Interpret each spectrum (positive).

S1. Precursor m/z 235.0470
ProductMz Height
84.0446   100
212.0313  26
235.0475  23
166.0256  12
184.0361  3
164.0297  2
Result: By mass alone: 84.0446 C4H6NO+. Often a marker: 84.0446 (glutamate or glutamine fragment); isomers are possible. Ranked ion formulas (unconfirmed): C9H7N4O4+ (49% of fragment height). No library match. RT = 2.3 min

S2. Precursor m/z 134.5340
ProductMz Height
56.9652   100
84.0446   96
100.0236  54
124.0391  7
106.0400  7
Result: Formula: undetermined. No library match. RT = 2.6 min

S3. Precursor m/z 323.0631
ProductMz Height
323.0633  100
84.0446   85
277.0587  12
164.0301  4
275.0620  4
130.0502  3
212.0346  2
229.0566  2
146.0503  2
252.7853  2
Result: Losses from the precursor: CH2O2 to 277.0587. By mass alone: 84.0446 C4H6NO+. Often a marker: 84.0446 (glutamate or glutamine fragment); isomers are possible. Ranked ion formulas (unconfirmed): C12H11N4O7+ (71% of fragment height). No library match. RT = 2.6 min

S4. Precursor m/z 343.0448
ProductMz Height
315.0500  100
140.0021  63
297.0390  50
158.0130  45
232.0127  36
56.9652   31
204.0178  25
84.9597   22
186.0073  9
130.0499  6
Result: Losses from the precursor: CO to 315.0500, CH2O2 to 297.0390. By mass alone: 130.0499 C5H8NO3+. Formula: undetermined. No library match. RT = 2.6 min

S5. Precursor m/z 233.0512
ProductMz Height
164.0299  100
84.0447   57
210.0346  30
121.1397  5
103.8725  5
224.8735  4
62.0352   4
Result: Ranked ion formulas (unconfirmed): C9H14ClN2OS+ (56% of fragment height). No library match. RT = 2.6 min

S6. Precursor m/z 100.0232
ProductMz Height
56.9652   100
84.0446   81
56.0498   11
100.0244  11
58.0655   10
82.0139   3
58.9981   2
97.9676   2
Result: Formula: undetermined. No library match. RT = 2.6 min

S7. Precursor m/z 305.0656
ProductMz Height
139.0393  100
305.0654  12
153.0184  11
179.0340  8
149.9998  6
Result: Ion formula C15H13O7+; adduct and structure open. RT = 8.1 min.
Peaks:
- 305.0654 C15H13O7+ precursor
- 179.0340 C9H7O4+ loss of C6H6O3
- 153.0184 C7H5O4+ loss of C8H8O3
- 139.0393 C7H7O3+ loss of C8H6O4
Candidates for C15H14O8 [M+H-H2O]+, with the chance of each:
- Leucodelphinidin, Oc1cc(O)c2c(c1)OC(c1cc(O)c(O)c(O)c1)C(O)C2O, p=22%
- something else, p=78%

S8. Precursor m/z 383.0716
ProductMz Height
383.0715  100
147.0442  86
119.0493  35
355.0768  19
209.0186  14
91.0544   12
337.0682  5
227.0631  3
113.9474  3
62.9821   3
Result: Losses from the precursor: CO to 355.0768. By mass alone: 91.0544 C7H7+. Ranked ion formulas (unconfirmed): C17H20O6PS+ (83% of fragment height); C18H20ClO5S+ (83% of fragment height). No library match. RT = 8.3 min

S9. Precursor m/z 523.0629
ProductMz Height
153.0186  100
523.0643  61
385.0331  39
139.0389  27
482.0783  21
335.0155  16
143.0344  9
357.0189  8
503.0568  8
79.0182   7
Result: By mass alone: 143.0344 C6H7O4+, 139.0389 C7H7O3+, 79.0182 C5H3O+. Formula: undetermined. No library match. RT = 8.8 min

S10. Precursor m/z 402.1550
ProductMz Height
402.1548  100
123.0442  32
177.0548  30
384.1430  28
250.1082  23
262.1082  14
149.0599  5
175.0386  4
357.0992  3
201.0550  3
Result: Likely Puerins I-IV, CCN1C(=O)CCC1c1c(O)cc(O)c2c1OC(c1ccc(O)c(O)c1)C(O)C2 or a close isomer (C21H23NO7, [M+H]+). RT = 10.8 min.
Peaks:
- 402.1548 C21H24NO7+ precursor
- 262.1082 C14H16NO4+ loss of C7H8O3
- 250.1082 C13H16NO4+ loss of C8H8O3
- 201.0550 C12H9O3+
- 177.0548 C10H9O3+
- 175.0386 C10H7O3+
- 149.0599 C9H9O2+
- 123.0442 C7H7O2+
Candidates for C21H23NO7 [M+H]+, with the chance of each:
- Puerins I-IV, CCN1C(=O)CCC1c1c(O)cc(O)c2c1OC(c1ccc(O)c(O)c1)C(O)C2, p=35%
- CCN1C(=O)CCC1c1c(O)cc2c(c1O)CC(O)C(c1ccc(O)c(O)c1)O2 (in silico), p=3%
- something else, p=62%

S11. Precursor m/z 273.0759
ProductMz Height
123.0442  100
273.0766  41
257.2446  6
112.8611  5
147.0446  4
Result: Likely formula C15H12O5 ([M+H]+, ion C15H13O5+). RT = 12.6 min.
Peaks:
- 273.0766 C15H13O5+ precursor
- 147.0446 C9H7O2+ loss of C6H6O3
- 123.0442 C7H7O2+ loss of C8H6O3

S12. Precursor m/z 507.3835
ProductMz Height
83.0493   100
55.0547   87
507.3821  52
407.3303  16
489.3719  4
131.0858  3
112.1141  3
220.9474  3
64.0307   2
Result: By mass alone: 83.0493 C5H7O+, 55.0547 C4H7+. Ranked ion formulas (unconfirmed): C26H55N2O5S+ (89% of fragment height). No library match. RT = 16.7 min

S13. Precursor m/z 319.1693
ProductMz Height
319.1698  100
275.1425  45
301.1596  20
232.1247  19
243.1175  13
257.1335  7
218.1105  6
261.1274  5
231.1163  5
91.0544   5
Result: Ion formula probably C22H23O2+. RT = 17.9 min.
Peaks:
- 319.1698 C22H23O2+ precursor
- 301.1596 C22H21O+ loss of H2O
- 261.1274 C19H17O+ loss of C3H6O
- 257.1335 C20H17+ loss of C2H6O2
- 243.1175 C19H15+ loss of C3H8O2
- 232.1247 C18H16+•
- 231.1163 C18H15+ loss of C4H8O2
- 91.0544 C7H7+

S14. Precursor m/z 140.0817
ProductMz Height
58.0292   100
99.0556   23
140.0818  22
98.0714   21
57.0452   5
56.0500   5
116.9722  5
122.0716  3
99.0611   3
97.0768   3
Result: Likely formula C6H9N3O ([M+H]+, ion C6H10N3O+). RT = 21.9 min.
Peaks:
- 140.0818 C6H10N3O+ precursor
- 99.0556 C4H7N2O+ loss of C2H3N
- 98.0714 C4H8N3+ loss of C2H2O
- 58.0292 C2H4NO+ loss of C4H6N2
- 57.0452 C2H5N2+ loss of C4H5NO
- 56.0500 C3H6N+ loss of C3H4N2O
Candidates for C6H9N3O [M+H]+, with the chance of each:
- 2-methoxy-4,6-dimethyl-1,3,5-triazine, COc1nc(C)nc(C)n1, p=15%
- something else, p=85%

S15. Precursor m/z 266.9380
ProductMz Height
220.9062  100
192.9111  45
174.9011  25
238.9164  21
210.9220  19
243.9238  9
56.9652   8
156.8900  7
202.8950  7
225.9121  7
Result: Likely inorganic or metal-containing ion. RT = 22.9 min

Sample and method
Species: Camellia sinensis
Instrument: Thermo Q-Exactive Focus
Study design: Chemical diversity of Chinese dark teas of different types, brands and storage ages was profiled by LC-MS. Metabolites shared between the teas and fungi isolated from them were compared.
Material: dark tea leaves
Factory: Anhui Huangshan Qimen County Sunyi Shunan Tea Factory
Time: 2 years storage
Treatment: Keemum an tea
Study: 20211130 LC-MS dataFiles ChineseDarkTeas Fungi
Keywords: Chinese dark teas, fungi
Repository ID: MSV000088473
